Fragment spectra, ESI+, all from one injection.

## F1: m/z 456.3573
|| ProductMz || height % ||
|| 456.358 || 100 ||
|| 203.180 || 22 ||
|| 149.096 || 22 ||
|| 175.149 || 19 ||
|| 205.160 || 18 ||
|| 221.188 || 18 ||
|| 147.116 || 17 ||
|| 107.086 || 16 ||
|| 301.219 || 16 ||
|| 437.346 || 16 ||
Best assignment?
C30H47O3+; most likely C30H46O3 as [M+H]+. No structure assigned. What was isolated is the M+1 isotope of that ion. Observed at 6.6 min.

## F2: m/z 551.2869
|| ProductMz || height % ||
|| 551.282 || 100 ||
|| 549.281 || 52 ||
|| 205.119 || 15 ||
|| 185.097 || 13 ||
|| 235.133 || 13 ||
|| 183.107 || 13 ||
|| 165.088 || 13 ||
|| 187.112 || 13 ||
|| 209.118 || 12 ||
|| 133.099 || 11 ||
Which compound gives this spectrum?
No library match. No confident formula. Observed at 3.9 min.

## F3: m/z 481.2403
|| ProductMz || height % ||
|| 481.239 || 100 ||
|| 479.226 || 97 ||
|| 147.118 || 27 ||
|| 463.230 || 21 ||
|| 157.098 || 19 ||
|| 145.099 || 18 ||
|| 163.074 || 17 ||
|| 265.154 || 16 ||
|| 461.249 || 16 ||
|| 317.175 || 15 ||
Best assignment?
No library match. No confident formula. Precursor loses H2O to 463.230. Observed at 3.8 min.

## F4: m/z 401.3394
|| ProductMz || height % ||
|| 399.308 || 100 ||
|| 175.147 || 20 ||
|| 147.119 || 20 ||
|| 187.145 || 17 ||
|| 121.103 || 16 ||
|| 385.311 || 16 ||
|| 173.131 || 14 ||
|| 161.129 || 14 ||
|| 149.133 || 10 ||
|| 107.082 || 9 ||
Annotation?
Ion formula probably C27H45O2+. This scan alone may not settle the call. Much of the strong signal is not assigned to this ion. Observed at 6.7 min.

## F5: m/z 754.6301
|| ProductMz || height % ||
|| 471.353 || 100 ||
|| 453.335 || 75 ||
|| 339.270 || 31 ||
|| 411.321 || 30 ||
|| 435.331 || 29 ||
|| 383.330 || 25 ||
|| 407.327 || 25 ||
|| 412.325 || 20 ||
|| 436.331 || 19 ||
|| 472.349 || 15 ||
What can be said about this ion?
C48H84NO5+; most likely C48H80O5 as [M+NH4]+. No structure assigned. Observed at 10.9 min.

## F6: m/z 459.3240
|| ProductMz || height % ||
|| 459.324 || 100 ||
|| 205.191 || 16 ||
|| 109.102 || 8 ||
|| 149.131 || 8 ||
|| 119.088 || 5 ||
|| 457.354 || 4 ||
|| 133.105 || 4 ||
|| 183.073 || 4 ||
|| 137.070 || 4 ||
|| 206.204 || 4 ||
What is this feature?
Ion formula probably C30H44NaO2+. Another ion of the same compound would help confirm this. Observed at 8.1 min.

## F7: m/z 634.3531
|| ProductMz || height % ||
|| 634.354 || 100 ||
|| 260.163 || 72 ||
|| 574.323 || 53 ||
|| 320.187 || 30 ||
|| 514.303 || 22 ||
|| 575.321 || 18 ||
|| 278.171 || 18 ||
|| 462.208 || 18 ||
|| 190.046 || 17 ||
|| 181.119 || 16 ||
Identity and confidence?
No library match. No confident formula. Observed at 7.0 min.

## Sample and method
Source: Atta texana
Acquired on: maXis
Study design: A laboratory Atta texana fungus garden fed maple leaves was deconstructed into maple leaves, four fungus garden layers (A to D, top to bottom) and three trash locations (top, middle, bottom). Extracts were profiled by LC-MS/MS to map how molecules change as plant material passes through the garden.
Material: fungus garden
Method: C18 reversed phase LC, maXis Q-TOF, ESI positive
Extract: dichloromethane-methanol (2:1)
Setting: fungus garden layer D
Project: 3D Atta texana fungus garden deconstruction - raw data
